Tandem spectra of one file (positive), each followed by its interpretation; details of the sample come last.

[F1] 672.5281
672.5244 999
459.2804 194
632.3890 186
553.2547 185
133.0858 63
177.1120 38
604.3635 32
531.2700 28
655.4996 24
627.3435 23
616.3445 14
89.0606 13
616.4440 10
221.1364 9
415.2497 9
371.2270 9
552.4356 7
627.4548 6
Tentative composition C34H74NO11+. A better scan would help confirm this. RT 2.2 min.

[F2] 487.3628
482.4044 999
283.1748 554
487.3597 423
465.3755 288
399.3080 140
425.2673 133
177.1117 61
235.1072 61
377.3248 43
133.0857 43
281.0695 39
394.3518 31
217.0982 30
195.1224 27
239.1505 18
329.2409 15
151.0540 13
Tentative composition C25H52NaO7+. Some main peaks are unassigned, so the spectrum may be mixed. RT 2.1 min.

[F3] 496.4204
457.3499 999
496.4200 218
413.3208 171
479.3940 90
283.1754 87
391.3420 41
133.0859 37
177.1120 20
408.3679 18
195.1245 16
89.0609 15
Ion C26H58NO7+, likely [M+NH4]+ of C26H54O7; structure open. Some main peaks are unassigned, so the spectrum may be mixed. RT 2.5 min.

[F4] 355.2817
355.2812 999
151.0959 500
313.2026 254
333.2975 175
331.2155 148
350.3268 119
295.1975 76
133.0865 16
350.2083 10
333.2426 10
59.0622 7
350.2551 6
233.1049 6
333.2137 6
Tentative composition C19H40NaO4+. RT 2.2 min.

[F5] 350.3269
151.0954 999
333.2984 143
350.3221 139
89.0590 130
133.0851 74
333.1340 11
Tentatively 2-[2-(2-tridecoxyethoxy)ethoxy]ethanol, CCCCCCCCCCCCCOCCOCCOCCO or a related isomer (C19H40O4, [M+NH4]+). Likely class: Organooxygen compounds. RT 2.2 min.
Peak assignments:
  151.0954 C6H15O4+
  333.2984 C19H41O4+ (NH3 lost)
  350.3221 C19H44NO4+ (precursor)
Structure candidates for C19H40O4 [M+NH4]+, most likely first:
  2-[2-(2-tridecoxyethoxy)ethoxy]ethanol, CCCCCCCCCCCCCOCCOCCOCCO 0.51
  something else 0.49

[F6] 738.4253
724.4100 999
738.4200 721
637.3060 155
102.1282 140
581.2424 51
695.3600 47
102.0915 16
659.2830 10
By mass alone: 102.1282 C6H16N+. Formula candidates: C35H64NO15+ (score 0.26, explains 87%). RT 2.5 min.

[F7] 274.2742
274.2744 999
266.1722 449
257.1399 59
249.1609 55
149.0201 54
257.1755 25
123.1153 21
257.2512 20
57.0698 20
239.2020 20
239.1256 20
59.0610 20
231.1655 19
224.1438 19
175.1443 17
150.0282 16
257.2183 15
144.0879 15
Tentative composition C16H36NO2+. RT 2.2 min.

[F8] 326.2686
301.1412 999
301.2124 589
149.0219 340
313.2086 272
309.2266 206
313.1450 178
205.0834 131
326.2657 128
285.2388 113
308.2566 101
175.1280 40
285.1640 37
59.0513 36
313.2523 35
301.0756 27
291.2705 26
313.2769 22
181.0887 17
Tentative composition C19H36NO3+. Some main peaks are unassigned, so the spectrum may be mixed. RT 2.3 min.

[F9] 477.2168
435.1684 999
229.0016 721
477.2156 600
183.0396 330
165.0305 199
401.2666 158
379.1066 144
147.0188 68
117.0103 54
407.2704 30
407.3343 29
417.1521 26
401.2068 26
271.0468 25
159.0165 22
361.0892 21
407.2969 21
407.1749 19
Tentative composition C22H39O7P2+. RT 1.7 min.
Peak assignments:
  165.0305 C5H10O4P+
  229.0016 C5H11O6P2+
  379.1066 C15H25O7P2+ (C7H14 lost)
  435.1684 C19H33O7P2+ (C3H6 lost)
  477.2156 C22H39O7P2+ (precursor)

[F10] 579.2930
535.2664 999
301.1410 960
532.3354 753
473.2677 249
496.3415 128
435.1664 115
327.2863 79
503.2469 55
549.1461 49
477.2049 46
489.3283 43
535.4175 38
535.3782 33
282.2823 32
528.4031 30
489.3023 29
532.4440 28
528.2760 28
Tentative composition C32H44NaO8+. RT 1.7 min.
Peak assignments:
  301.1410 C16H22NaO4+

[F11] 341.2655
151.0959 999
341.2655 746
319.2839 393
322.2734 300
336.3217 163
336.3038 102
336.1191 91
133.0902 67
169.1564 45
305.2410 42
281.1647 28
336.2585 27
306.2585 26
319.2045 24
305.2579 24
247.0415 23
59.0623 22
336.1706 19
Likely Triethylene Glycol Monododecyl Ether, CCCCCCCCCCCCOCCOCCOCCO or a close isomer (C18H38O4, [M+Na]+). Likely class: Organooxygen compounds. This ion alone may not settle the call. RT 1.8 min.
Peak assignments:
  151.0959 C6H15O4+
  341.2655 C18H38NaO4+ (precursor)

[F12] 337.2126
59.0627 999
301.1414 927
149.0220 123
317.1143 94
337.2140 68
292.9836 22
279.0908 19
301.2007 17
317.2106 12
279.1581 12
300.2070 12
Reads as metal adduct ion. RT 2.4 min.

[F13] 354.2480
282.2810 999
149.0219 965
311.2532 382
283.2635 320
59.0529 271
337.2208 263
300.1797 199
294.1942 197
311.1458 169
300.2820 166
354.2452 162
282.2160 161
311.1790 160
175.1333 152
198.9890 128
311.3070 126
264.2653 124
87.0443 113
Tentative composition C16H36NO7+. This spectrum alone may not be enough to confirm it. Some main peaks are unassigned, so the spectrum may be mixed. RT 1.8 min.

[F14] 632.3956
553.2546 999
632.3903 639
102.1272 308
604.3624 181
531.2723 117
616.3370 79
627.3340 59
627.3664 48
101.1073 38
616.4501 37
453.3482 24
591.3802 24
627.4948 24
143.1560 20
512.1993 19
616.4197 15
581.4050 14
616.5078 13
Mass differences fit C2H4 to 604.3624. By mass alone: 102.1272 C6H16N+. RT 2.2 min.

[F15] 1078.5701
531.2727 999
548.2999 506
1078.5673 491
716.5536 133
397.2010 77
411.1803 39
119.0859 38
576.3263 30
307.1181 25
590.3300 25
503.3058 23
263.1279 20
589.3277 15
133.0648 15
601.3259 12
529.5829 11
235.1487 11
Tentative composition C66H80NO12+. This ion alone may not settle the call. Some main peaks are unassigned, so the spectrum may be mixed. RT 2.1 min.

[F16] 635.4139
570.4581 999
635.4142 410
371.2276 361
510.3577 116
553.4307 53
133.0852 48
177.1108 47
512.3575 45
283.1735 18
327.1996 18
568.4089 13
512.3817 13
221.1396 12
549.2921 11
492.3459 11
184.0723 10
Tentative composition C31H64KO10+. This ion alone may not settle the call. Some main peaks are unassigned, so the spectrum may be mixed. RT 1.9 min.

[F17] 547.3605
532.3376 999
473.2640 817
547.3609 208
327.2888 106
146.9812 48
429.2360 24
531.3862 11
Ion C27H56KO8+, likely [M+K]+ of C27H56O8; structure open. Likely class: Organooxygen compounds. This ion alone may not settle the call. RT 1.9 min.
Peak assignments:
  327.2888 C20H39O3+
  547.3609 C27H56KO8+ (precursor)

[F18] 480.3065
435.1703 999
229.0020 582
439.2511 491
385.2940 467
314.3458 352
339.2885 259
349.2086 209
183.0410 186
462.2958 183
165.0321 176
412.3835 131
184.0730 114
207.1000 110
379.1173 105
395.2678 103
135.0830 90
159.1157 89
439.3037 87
Tentative composition C23H47NO7P+. A better scan would help confirm this. RT 1.9 min.

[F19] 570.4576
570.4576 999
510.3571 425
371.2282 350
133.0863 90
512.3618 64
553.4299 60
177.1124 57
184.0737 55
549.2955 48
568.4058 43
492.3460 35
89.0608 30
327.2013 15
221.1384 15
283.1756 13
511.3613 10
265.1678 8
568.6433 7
Ion C29H64NO9+, likely [M+NH4]+ of C29H60O9; structure open. A better scan would help confirm this. RT 1.9 min.
Peak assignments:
  133.0863 C6H13O3+
  177.1124 C8H17O4+
  184.0737 C9H12O4+•
  371.2282 C16H35O9+
  553.4299 C29H61O9+ (NH3 lost)
  570.4576 C29H64NO9+ (precursor)
Structure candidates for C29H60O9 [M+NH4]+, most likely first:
  CCCCCCCCCCCC(C)OCCOCCOCCOCCOCCOCCOCCOCCO 0.19
  CCCCCCCCCCCCCOCCOCCOCCOCCOCCOCCOCCOCCO 0.05
  something else 0.76

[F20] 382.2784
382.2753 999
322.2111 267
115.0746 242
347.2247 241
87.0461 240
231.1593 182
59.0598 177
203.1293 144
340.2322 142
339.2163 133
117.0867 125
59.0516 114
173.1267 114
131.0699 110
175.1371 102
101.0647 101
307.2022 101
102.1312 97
Mass differences fit C3H6 to 340.2322. By mass alone: 59.0598 C2H7N2+. RT 2.5 min.

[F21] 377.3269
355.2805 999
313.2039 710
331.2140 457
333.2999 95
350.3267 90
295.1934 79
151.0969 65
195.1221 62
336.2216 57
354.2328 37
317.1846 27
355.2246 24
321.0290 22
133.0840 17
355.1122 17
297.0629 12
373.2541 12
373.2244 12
Tentative composition C21H45O5+. A better scan would help confirm this. Some main peaks are unassigned, so the spectrum may be mixed. RT 2.2 min.

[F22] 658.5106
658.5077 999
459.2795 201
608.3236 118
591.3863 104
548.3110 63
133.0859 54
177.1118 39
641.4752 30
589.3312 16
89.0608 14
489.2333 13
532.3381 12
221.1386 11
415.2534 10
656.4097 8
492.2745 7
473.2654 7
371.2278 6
Ion C33H72NO11+, likely [M+NH4]+ of C33H68O11; structure open. RT 1.9 min.

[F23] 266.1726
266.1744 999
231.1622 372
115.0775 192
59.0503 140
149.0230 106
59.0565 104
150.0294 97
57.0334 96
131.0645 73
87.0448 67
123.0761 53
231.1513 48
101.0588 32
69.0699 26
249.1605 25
By mass alone: 87.0448 C4H7O2+, 69.0699 C5H9+, 57.0334 C3H5O+. RT 2.2 min.

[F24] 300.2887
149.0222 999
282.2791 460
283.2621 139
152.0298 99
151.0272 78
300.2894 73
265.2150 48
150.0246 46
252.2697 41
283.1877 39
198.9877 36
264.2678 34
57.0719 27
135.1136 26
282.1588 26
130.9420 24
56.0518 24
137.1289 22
Tentative composition C18H38NO2+. Some main peaks are unassigned, so the spectrum may be mixed. RT 1.8 min.

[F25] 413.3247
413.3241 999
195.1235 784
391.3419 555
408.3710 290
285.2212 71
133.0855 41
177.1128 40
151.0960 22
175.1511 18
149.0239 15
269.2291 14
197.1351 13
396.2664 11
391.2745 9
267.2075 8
Composition C22H46NaO5+; not identified further. This ion alone may not settle the call. RT 2.5 min.

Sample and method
Organism: Mus musculus
Sample: material: retinal tissue; genotype: Abca1/Abcg1 double knockout, rod specific; time: 1 year old
Project: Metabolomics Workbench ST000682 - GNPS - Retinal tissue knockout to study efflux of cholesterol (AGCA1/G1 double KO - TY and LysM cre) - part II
